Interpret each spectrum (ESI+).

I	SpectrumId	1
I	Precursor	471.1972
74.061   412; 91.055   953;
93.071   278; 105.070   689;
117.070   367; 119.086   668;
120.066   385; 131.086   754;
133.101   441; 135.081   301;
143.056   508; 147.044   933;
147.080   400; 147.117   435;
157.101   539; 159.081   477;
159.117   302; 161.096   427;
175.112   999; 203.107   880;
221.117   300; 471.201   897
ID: Small ions: 161.096 C11H13O+, 159.117 C12H15+, 157.101 C12H13+, 147.117 C11H15+, 135.081 C9H11O+, 133.101 C10H13+, 131.086 C10H11+, 120.066 C4H10NO3+, 119.086 C9H11+, 117.070 C9H9+, 105.070 C8H9+. Collision energy 27.5.

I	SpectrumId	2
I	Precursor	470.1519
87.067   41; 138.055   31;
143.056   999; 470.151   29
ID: No annotation. Collision energy 27.5.

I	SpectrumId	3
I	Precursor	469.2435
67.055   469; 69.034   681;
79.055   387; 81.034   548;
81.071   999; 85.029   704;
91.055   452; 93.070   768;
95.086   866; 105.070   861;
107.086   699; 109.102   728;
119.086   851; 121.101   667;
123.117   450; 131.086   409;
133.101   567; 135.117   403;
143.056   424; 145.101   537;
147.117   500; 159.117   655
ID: Likely formula C24H36O9 ([M+H]+, ion C24H37O9+). Collision energy 27.5.
Annotated peaks: 67.055 = C5H7+ | 69.034 = C4H5O+ | 79.055 = C6H7+ | 81.034 = C5H5O+ | 81.071 = C6H9+ | 85.029 = C4H5O2+ | 91.055 = C7H7+ | 93.070 = C7H9+ | 95.086 = C7H11+ | 105.070 = C8H9+ | 107.086 = C8H11+ | 109.102 = C8H13+ | 119.086 = C9H11+ | 121.101 = C9H13+ | 123.117 = C9H15+ | 131.086 = C10H11+ | 133.101 = C10H13+ | 135.117 = C10H15+ | 145.101 = C11H13+ | 147.117 = C11H15+ | 159.117 = C12H15+

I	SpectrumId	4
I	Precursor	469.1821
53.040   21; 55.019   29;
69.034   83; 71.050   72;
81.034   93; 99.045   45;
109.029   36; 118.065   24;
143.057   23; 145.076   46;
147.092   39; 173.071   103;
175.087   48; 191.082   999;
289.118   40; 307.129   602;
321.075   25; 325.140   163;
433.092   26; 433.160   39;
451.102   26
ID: Formula candidates: C21H29N2O10+ (score 0.19, explains 71%). Losses from the precursor: C6H10O5 to 307.129. Collision energy 27.5.

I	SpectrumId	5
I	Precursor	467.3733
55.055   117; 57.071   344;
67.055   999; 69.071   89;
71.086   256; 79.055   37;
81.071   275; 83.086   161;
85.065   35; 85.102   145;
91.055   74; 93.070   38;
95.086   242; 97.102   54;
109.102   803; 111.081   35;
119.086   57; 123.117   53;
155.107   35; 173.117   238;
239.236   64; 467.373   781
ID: Ion formula probably C28H51O5+. Collision energy 27.5.
Annotated peaks: 55.055 = C4H7+ | 57.071 = C4H9+ | 67.055 = C5H7+ | 69.071 = C5H9+ | 71.086 = C5H11+ | 81.071 = C6H9+ | 83.086 = C6H11+ | 85.102 = C6H13+ | 91.055 = C7H7+ | 95.086 = C7H11+ | 97.102 = C7H13+ | 109.102 = C8H13+ | 119.086 = C9H11+ | 123.117 = C9H15+ | 173.117 = C9H17O3+ | 239.236 = C16H31O+ | 467.373 = C28H51O5+ precursor

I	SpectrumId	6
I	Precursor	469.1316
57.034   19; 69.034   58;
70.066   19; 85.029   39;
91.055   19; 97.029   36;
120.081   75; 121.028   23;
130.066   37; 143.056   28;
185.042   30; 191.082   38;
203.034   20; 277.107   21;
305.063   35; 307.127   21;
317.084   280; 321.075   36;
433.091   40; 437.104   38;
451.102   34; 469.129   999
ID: Small ions: 130.066 C9H8N+, 120.081 C8H10N+, 97.029 C5H5O2+, 91.055 C7H7+, 85.029 C4H5O2+. Often a marker: 120.081 (phenylalanine immonium); isomers are possible. Collision energy 27.5.

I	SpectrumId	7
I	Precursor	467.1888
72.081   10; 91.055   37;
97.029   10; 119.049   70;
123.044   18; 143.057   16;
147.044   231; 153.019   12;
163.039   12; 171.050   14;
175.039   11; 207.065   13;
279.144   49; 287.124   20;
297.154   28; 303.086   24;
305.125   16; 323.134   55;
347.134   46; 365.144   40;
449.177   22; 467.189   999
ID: Ion formula probably C21H32NaO10+. Collision energy 27.5.
Annotated peaks: 91.055 = C7H7+ | 97.029 = C5H5O2+ | 119.049 = C8H7O+ | 123.044 = C7H7O2+ | 147.044 = C9H7O2+ | 153.019 = C7H5O4+ | 163.039 = C9H7O3+ | 171.050 = C4H11O7+ | 175.039 = C10H7O3+ | 207.065 = C11H11O4+ | 279.144 = C12H23O7+ | 297.154 = C12H25O8+ | 323.134 = C13H23O9+ | 347.134 = C15H23O9+ | 365.144 = C15H25O10+ | 449.177 = C21H30NaO9+ (H2O lost) | 467.189 = C21H32NaO10+ precursor

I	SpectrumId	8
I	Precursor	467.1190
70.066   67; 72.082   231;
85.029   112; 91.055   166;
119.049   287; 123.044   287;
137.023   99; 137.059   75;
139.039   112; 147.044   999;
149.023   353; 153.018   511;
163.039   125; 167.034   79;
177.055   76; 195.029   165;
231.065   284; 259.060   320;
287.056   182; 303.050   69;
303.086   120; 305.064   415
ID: Losses from the precursor: C6H12O6 to 287.056. Small ions: 139.039 C7H7O3+, 123.044 C7H7O2+. Collision energy 27.5.

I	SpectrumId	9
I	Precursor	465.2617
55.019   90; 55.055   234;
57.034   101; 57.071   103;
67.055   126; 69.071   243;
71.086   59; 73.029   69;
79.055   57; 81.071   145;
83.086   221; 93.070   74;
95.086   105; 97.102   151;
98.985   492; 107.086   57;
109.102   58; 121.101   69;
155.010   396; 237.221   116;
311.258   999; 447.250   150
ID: Probably LPG 16:1, C22H43O9P, as [M+H-H2O]+. Collision energy 27.5.
Annotated peaks: 55.019 = C3H3O+ | 55.055 = C4H7+ | 57.034 = C3H5O+ | 57.071 = C4H9+ | 67.055 = C5H7+ | 69.071 = C5H9+ | 71.086 = C5H11+ | 73.029 = C3H5O2+ | 79.055 = C6H7+ | 81.071 = C6H9+ | 83.086 = C6H11+ | 93.070 = C7H9+ | 95.086 = C7H11+ | 97.102 = C7H13+ | 98.985 = H4O4P+ | 107.086 = C8H11+ | 109.102 = C8H13+ | 121.101 = C9H13+ | 155.010 = C3H8O5P+ | 237.221 = C16H29O+ | 311.258 = C19H35O3+ | 447.250 = C22H40O7P+ (H2O lost)

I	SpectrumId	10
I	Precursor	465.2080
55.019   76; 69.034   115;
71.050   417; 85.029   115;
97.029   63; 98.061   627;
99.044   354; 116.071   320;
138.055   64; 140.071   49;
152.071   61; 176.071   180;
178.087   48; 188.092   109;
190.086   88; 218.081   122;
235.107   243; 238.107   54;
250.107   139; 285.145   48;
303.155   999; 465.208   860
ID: [M+H]+ of C19H32N2O11; a weak lead is COC1=C(NC(CCC(N)=O)COC2OC(CO)C(O)C(O)C2O)CC(O)(CO)CC1=O or something close to it. Collision energy 27.5.
Annotated peaks: 55.019 = C3H3O+ | 69.034 = C4H5O+ | 71.050 = C4H7O+ | 85.029 = C4H5O2+ | 97.029 = C5H5O2+ | 98.061 = C5H8NO+ | 99.044 = C5H7O2+ | 116.071 = C5H10NO2+ | 138.055 = C7H8NO2+ | 140.071 = C7H10NO2+ | 152.071 = C8H10NO2+ | 176.071 = C10H10NO2+ | 178.087 = C10H12NO2+ | 188.092 = C8H14NO4+ | 190.086 = C11H12NO2+ | 218.081 = C12H12NO3+ | 235.107 = C12H15N2O3+ | 238.107 = C12H16NO4+ | 250.107 = C13H16NO4+ | 285.145 = C13H21N2O5+ | 303.155 = C13H23N2O6+ | 465.208 = C19H33N2O11+ precursor
Structure candidates for C19H32N2O11 [M+H]+, most likely first: 0.26 COC1=C(NC(CCC(N)=O)COC2OC(CO)C(O)C(O)C2O)CC(O)(CO)CC1=O | 0.13 COC1=C(NC(CCC(N)=O)COC2C(CO)OC(O)C(O)C2O)CC(O)(CO)CC1=O | 0.61 none of these

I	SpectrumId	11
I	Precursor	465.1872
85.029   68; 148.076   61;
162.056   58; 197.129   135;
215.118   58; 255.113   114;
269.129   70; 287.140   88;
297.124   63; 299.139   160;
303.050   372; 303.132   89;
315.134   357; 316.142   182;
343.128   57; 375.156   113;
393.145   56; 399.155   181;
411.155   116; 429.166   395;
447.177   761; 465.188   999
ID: Ion formula probably C22H29N2O9+. Collision energy 27.5.
Annotated peaks: 85.029 = C4H5O2+ | 148.076 = C9H10NO+ | 162.056 = C9H8NO2+ | 197.129 = C10H17N2O2+ | 215.118 = C13H15N2O+ | 255.113 = C15H15N2O2+ | 269.129 = C16H17N2O2+ | 287.140 = C16H19N2O3+ | 297.124 = C17H17N2O3+ | 299.139 = C17H19N2O3+ | 303.050 = C15H11O7+ | 303.132 = C13H21NO7+• | 315.134 = C17H19N2O4+ | 316.142 = C17H20N2O4+• | 375.156 = C19H23N2O6+ (C3H6O3 lost) | 393.145 = C22H21N2O5+ (H8O4 lost) | 399.155 = C21H23N2O6+ (CH6O3 lost) | 411.155 = C22H23N2O6+ (3 H2O lost) | 429.166 = C22H25N2O7+ (2 H2O lost) | 447.177 = C22H27N2O8+ (H2O lost) | 465.188 = C22H29N2O9+ precursor

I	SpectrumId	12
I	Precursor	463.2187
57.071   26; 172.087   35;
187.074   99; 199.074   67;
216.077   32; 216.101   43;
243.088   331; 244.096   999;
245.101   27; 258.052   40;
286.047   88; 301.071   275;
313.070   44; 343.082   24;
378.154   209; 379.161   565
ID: Formula candidates: C22H31N4O7+ (score 0.35, explains 91%). Collision energy 27.5.

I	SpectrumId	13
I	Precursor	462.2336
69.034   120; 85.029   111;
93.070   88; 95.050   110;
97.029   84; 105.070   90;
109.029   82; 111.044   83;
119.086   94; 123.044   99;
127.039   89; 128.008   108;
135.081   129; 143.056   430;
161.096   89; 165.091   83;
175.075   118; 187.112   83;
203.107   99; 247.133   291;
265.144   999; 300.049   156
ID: [M+NH4]+ of C21H32O10; a weak lead is dihydrophaseic acid 4-O-glucoside, CC(C=CC1(O)C2(C)COC1(C)CC(OC1OC(CO)C(O)C(O)C1O)C2)=CC(=O)O or something close to it. Collision energy 27.5.
Annotated peaks: 69.034 = C4H5O+ | 85.029 = C4H5O2+ | 93.070 = C7H9+ | 95.050 = C6H7O+ | 97.029 = C5H5O2+ | 105.070 = C8H9+ | 109.029 = C6H5O2+ | 111.044 = C6H7O2+ | 119.086 = C9H11+ | 123.044 = C7H7O2+ | 127.039 = C6H7O3+ | 135.081 = C9H11O+ | 161.096 = C11H13O+ | 165.091 = C10H13O2+ | 175.075 = C11H11O2+ | 187.112 = C13H15O+ | 203.107 = C13H15O2+ | 247.133 = C15H19O3+ | 265.144 = C15H21O4+
Structure candidates for C21H32O10 [M+NH4]+, most likely first: 0.08 dihydrophaseic acid 4-O-glucoside, CC(C=CC1(O)C2(C)COC1(C)CC(OC1OC(CO)C(O)C(O)C1O)C2)=CC(=O)O | 0.03 CC1C2(OC3OC(CO)C(O)C(O)C3O)CC34CC(=O)OC3(CC(O)C4C)C1(C)CO2 | 0.89 none of these

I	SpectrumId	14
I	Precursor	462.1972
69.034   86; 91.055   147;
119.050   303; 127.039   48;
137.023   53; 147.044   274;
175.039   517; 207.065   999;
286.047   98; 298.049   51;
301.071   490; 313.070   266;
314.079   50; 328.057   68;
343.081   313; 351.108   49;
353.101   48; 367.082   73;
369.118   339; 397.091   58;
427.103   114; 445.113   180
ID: Ion formula probably C20H32NO11+. Collision energy 27.5.
Annotated peaks: 69.034 = C4H5O+ | 91.055 = C7H7+ | 119.050 = C8H7O+ | 127.039 = C6H7O3+ | 137.023 = C7H5O3+ | 147.044 = C9H7O2+ | 175.039 = C10H7O3+ | 207.065 = C11H11O4+ | 351.108 = C17H19O8+ | 369.118 = C17H21O9+ (C3H11NO2 lost)

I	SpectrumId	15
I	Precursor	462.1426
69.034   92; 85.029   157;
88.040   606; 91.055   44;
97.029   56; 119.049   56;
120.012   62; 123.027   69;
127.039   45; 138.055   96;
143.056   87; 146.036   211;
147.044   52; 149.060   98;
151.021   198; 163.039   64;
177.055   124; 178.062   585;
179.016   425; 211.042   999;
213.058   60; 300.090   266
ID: Formula candidates: C19H28NO10S+ (score 0.34, explains 93%). Losses from the precursor: C6H10O5 to 300.090. Small ions: 138.055 C7H8NO2+, 97.029 C5H5O2+, 88.040 C3H6NO2+, 85.029 C4H5O2+. Collision energy 27.5.

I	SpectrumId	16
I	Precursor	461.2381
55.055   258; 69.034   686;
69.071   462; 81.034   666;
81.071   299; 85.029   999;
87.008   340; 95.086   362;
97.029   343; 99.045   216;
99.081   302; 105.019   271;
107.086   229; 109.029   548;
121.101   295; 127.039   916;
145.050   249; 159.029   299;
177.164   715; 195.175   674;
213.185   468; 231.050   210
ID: Likely formula C22H36O10 ([M+H]+, ion C22H37O10+). Collision energy 27.5.
Annotated peaks: 55.055 = C4H7+ | 69.034 = C4H5O+ | 69.071 = C5H9+ | 81.034 = C5H5O+ | 81.071 = C6H9+ | 85.029 = C4H5O2+ | 87.008 = C3H3O3+ | 95.086 = C7H11+ | 97.029 = C5H5O2+ | 99.045 = C5H7O2+ | 99.081 = C6H11O+ | 105.019 = C3H5O4+ | 107.086 = C8H11+ | 109.029 = C6H5O2+ | 121.101 = C9H13+ | 127.039 = C6H7O3+ | 145.050 = C6H9O4+ | 159.029 = C6H7O5+ | 177.164 = C13H21+ | 195.175 = C13H23O+ | 213.185 = C13H25O2+ | 231.050 = C9H11O7+

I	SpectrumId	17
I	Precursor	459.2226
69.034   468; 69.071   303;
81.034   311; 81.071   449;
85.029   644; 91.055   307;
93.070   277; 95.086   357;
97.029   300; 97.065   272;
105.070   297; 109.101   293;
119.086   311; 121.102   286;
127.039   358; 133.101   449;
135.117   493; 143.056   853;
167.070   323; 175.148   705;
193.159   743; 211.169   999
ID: Losses from the precursor: C12H20O10 to 135.117. Small ions: 135.117 C10H15+, 133.101 C10H13+, 127.039 C6H7O3+, 121.102 C9H13+, 119.086 C9H11+, 109.101 C8H13+, 105.070 C8H9+, 97.065 C6H9O+, 95.086 C7H11+, 93.070 C7H9+, 91.055 C7H7+. Often a marker: 91.055 (benzyl or tropylium); isomers are possible. Collision energy 27.5.

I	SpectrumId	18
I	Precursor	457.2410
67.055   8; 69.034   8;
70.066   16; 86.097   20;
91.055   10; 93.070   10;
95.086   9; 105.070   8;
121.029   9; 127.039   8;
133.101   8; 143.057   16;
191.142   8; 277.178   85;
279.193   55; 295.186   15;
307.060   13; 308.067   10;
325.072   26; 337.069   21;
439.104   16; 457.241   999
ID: Losses from the precursor: C6H12O6 to 277.178. Small ions: 133.101 C10H13+, 127.039 C6H7O3+, 105.070 C8H9+, 93.070 C7H9+, 91.055 C7H7+. Collision energy 27.5.

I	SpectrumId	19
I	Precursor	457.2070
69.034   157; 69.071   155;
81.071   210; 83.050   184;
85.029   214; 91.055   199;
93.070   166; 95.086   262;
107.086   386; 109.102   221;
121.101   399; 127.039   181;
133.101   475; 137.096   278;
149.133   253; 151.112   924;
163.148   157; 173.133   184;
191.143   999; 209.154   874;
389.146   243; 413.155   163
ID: Likely formula C22H32O10 ([M+H]+, ion C22H33O10+). Collision energy 27.5.
Annotated peaks: 69.034 = C4H5O+ | 69.071 = C5H9+ | 81.071 = C6H9+ | 83.050 = C5H7O+ | 85.029 = C4H5O2+ | 91.055 = C7H7+ | 93.070 = C7H9+ | 95.086 = C7H11+ | 107.086 = C8H11+ | 109.102 = C8H13+ | 121.101 = C9H13+ | 127.039 = C6H7O3+ | 133.101 = C10H13+ | 137.096 = C9H13O+ | 149.133 = C11H17+ | 151.112 = C10H15O+ | 163.148 = C12H19+ | 173.133 = C13H17+ | 191.143 = C13H19O+ | 209.154 = C13H21O2+
Structure candidates for C22H32O10 [M+H]+, most likely first: 0.14 CC1=CC(=O)CC(C)(C)C1C=CC(C)OC1OC(COC(=O)CC(=O)O)C(O)C(O)C1O (in silico) | 0.86 none of these

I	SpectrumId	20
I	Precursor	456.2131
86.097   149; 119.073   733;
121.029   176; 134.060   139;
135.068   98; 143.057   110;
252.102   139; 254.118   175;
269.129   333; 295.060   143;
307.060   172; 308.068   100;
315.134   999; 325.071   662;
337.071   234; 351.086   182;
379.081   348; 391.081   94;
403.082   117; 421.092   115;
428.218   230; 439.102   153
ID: Likely formula C24H29N3O6 ([M+H]+, ion C24H30N3O6+). Collision energy 27.5.
Annotated peaks: 86.097 = C5H12N+ | 119.073 = C8H9N+• | 121.029 = C7H5O2+ | 134.060 = C8H8NO+ | 252.102 = C16H14NO2+ | 254.118 = C16H16NO2+ | 269.129 = C16H17N2O2+ | 295.060 = C17H11O5+ | 308.068 = C18H12O5+• | 315.134 = C17H19N2O4+ | 325.071 = C18H13O6+ | 428.218 = C23H30N3O5+ (CO lost)
Structure candidates for C24H29N3O6 [M+H]+, most likely first: 0.38 Renieramide, CC(C)CC1NC(=O)C(N)Cc2ccc(O)c(c2)Oc2ccc(cc2)CC(C(=O)O)NC1=O | 0.62 none of these

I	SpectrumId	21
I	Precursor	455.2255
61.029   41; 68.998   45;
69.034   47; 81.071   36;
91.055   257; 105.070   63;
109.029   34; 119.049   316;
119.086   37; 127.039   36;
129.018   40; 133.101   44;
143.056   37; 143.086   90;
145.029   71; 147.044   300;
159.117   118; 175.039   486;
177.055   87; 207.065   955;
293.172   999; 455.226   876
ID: Ion formula probably C21H36NaO9+. Collision energy 27.5.
Annotated peaks: 61.029 = C2H5O2+ | 68.998 = C3HO2+ | 69.034 = C4H5O+ | 91.055 = C7H7+ | 105.070 = C8H9+ | 119.049 = C8H7O+ | 129.018 = C5H5O4+ | 133.101 = C10H13+ | 143.086 = C11H11+ | 145.029 = C9H5O2+ | 147.044 = C9H7O2+ | 159.117 = C12H15+ | 175.039 = C10H7O3+ | 177.055 = C10H9O3+ | 207.065 = C11H11O4+ | 293.172 = C15H26NaO4+ | 455.226 = C21H36NaO9+ precursor

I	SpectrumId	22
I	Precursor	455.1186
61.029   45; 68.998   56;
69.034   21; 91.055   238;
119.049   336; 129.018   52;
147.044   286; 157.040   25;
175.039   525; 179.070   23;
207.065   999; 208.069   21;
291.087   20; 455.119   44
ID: Ion formula probably C20H23O12+. Collision energy 27.5.
Annotated peaks: 61.029 = C2H5O2+ | 68.998 = C3HO2+ | 91.055 = C7H7+ | 119.049 = C8H7O+ | 129.018 = C5H5O4+ | 147.044 = C9H7O2+ | 175.039 = C10H7O3+ | 207.065 = C11H11O4+ | 455.119 = C20H23O12+ precursor

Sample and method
Organism listed for the study: Wisteria sinensis
Instrument: Q Exactive
Study: Reference metabolome of Wisteria sinensis, several tissues, redundant spectra removed
